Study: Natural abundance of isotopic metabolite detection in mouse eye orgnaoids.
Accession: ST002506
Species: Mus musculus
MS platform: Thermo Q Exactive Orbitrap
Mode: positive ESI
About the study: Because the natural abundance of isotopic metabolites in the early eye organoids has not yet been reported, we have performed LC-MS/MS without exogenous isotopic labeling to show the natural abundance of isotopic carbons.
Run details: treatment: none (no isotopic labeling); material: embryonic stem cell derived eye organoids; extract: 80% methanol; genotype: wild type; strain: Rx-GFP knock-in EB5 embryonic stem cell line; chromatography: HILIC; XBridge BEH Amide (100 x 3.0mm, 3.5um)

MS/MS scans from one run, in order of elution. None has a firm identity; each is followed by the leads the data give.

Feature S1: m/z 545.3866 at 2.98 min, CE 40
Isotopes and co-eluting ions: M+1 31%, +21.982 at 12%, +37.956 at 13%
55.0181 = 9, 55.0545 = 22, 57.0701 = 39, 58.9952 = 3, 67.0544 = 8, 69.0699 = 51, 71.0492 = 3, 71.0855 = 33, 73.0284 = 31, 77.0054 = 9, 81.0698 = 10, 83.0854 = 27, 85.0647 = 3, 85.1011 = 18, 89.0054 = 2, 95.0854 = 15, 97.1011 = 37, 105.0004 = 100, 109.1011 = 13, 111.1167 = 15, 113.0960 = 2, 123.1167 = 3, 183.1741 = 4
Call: Ion formula C30H57O6S+; adduct and structure open. A better scan would help confirm this.

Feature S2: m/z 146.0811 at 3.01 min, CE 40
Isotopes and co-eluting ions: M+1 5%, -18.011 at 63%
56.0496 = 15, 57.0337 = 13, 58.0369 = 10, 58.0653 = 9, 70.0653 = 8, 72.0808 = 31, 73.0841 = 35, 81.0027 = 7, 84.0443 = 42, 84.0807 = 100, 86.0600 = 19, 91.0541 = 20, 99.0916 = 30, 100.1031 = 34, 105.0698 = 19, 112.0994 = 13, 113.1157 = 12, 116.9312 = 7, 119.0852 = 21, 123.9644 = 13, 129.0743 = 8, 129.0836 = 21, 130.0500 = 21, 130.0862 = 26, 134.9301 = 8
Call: Precursor loses C2H4O2 to 86.0600, C2H2O3 to 72.0808. Fragments: 84.0807 C5H10N+, 84.0443 C4H6NO+. Ion C6H12NO3+, likely [M+H]+ of C6H11NO3; structure open.

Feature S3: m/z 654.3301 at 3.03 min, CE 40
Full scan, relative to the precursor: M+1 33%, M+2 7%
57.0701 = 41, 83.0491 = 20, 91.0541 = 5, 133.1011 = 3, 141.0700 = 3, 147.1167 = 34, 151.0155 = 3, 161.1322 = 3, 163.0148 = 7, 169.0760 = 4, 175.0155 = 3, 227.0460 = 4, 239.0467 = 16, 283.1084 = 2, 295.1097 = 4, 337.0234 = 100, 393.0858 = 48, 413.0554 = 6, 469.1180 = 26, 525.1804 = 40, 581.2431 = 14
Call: Assigned ions: 525.1804 C25H35O8P2+, 469.1180 C21H27O8P2+, 393.0858 C15H23O8P2+, 337.0234 C11H15O8P2+, 147.1167 C11H15+, 57.0701 C4H9+. Ion formula probably C33H54NO8P2+.
Ranked candidates for C33H50O8P2 [M+NH4]+: CC(C)(C)c1ccc(OP2(=O)OCC3(CO2)COP(=O)(Oc2ccc(C(C)(C)C)cc2C(C)(C)C)OC3)c(C(C)(C)C)c1, p=0.35; not listed, p=0.65

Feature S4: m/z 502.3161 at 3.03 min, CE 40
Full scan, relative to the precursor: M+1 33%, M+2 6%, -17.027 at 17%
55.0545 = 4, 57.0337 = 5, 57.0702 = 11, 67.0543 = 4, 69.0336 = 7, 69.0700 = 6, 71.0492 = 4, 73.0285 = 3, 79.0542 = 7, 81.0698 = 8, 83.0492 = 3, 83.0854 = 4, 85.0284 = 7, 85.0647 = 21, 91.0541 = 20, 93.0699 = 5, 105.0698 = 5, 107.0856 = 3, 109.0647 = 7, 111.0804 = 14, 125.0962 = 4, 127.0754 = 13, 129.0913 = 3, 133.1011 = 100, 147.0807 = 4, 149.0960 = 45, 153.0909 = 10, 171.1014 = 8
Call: Assigned ions: 149.0960 C10H13O+, 133.1011 C10H13+, 85.0647 C5H9O+. Likely CCCc1ccc(C2OC(C(O)CO)C3OC(c4ccc(CCC)cc4)OC(CCC)C3O2)cc1 (C29H40O6, [M+NH4]+). Class: Benzene and substituted derivatives.
Ranked candidates for C29H40O6 [M+NH4]+: CCCc1ccc(C2OC(C(O)CO)C3OC(c4ccc(CCC)cc4)OC(CCC)C3O2)cc1, p=0.80; not listed, p=0.20

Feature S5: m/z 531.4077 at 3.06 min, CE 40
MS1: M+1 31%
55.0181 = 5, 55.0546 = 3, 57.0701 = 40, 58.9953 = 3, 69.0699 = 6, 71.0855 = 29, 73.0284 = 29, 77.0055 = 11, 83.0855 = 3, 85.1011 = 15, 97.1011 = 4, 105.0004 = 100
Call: Fragments: 105.0004 C3H5O2S+, 57.0701 C4H9+. Likely CCCCCCCCCCCCOC(=O)CCSCCC(=O)OCCCCCCC(O)CCCCC or a close isomer (C30H58O5S, [M+H]+). Class: Carboxylic acids and derivatives.
Ranked candidates for C30H58O5S [M+H]+: Didodecyl 3,3'-sulphinylbispropionate, CCCCCCCCCCCCOC(=O)CC[S+]([O-])CCC(=O)OCCCCCCCCCCCC, p=0.30; CCCCCCCCCCCCOC(=O)CCSCCC(=O)OCCCCCCC(O)CCCCC, p=0.05; CCCCCCCCCCCCOC(=O)CCSCC(O)C(=O)OCCCCCCCCCCCC, p=0.04; CC(C)CCCCCCCCCOC(=O)CC[S+]([O-])CCC(=O)OCCCCCCCCCC(C)C (in silico), p=0.03; CCCCCCCCCCCCOC(=O)CCSCCC(=O)OCCCCCCCCCCCCO (in silico), p=0.03; not listed, p=0.55

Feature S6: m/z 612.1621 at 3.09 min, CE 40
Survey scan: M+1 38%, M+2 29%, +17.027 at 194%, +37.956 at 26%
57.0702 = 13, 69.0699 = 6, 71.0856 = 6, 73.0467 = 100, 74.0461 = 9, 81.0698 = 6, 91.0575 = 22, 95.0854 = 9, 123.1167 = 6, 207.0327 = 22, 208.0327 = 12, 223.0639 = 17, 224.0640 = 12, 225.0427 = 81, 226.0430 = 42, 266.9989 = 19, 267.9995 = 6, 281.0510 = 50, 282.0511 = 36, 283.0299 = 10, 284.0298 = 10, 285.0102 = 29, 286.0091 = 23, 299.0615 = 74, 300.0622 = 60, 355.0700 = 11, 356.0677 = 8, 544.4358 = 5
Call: By mass alone: 123.1167 C9H15+, 95.0854 C7H11+, 81.0698 C6H9+, 71.0856 C5H11+, 69.0699 C5H9+, 57.0702 C4H9+. Formula: undetermined. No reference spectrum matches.

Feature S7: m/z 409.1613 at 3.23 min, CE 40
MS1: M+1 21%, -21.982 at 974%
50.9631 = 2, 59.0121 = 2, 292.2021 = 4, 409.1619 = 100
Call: Ion formula C22H26NaO6+; adduct and structure open. Another ion of the same compound would help confirm this.

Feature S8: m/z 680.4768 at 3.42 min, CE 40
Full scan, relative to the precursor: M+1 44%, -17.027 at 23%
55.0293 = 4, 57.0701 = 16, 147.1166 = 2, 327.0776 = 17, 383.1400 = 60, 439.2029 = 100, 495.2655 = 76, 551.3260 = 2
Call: Main product ions: 495.2655 C30H40O4P+, 439.2029 C26H32O4P+, 383.1400 C22H24O4P+, 327.0776 C18H16O4P+. Likely Tris(2,4-di-tert-butylphenyl)phosphate, CC(C)(C)c1ccc(OP(=O)(Oc2ccc(C(C)(C)C)cc2C(C)(C)C)Oc2ccc(C(C)(C)C)cc2C(C)(C)C)c(C(C)(C)C)c1 (C42H63O4P, [M+NH4]+). Class: Organic phosphoric acids and derivatives.
Ranked candidates for C42H63O4P [M+NH4]+: Tris(2,4-di-tert-butylphenyl)phosphate, CC(C)(C)c1ccc(OP(=O)(Oc2ccc(C(C)(C)C)cc2C(C)(C)C)Oc2ccc(C(C)(C)C)cc2C(C)(C)C)c(C(C)(C)C)c1, p=0.78; not listed, p=0.22
